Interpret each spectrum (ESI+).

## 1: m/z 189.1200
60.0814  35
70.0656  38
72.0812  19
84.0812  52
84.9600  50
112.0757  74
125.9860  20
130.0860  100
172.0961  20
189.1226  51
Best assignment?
Low-mass fragments fit 60.0814 C3H10N+. Retention 1.4 min.

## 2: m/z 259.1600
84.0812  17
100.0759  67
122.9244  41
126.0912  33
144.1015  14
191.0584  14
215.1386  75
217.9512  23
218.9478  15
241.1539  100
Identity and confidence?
Low-mass fragments fit 126.0912 C7H12NO+, 100.0759 C5H10NO+, 84.0812 C5H10N+. Often a marker: 84.0812 (lysine or pipecolate immonium); isomers are possible. Retention 1.4 min.

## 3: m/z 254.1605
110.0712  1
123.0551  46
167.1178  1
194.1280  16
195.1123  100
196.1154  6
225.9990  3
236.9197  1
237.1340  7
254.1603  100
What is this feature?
[M+H]+ of C11H19N5O2; a weak lead is Verpacamide A, NC(N)=NCCCC1NC(=O)C2CCCN2C1=O or something close to it. Confidence 0.56. Retention 1.4 min.
Possible structures for C11H19N5O2 [M+H]+ (probability): Verpacamide A, NC(N)=NCCCC1NC(=O)C2CCCN2C1=O: 56%; none of these: 44%
Peak formulas, by exact mass: 254.1603: C11H20N5O2+ (precursor); 237.1340: C11H17N4O2+; 195.1123: C10H15N2O2+; 194.1280: C10H16N3O+; 123.0551: C6H7N2O+

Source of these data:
The study covers: Bacteria, Fungi
MS platform: Q Exactive Plus
Study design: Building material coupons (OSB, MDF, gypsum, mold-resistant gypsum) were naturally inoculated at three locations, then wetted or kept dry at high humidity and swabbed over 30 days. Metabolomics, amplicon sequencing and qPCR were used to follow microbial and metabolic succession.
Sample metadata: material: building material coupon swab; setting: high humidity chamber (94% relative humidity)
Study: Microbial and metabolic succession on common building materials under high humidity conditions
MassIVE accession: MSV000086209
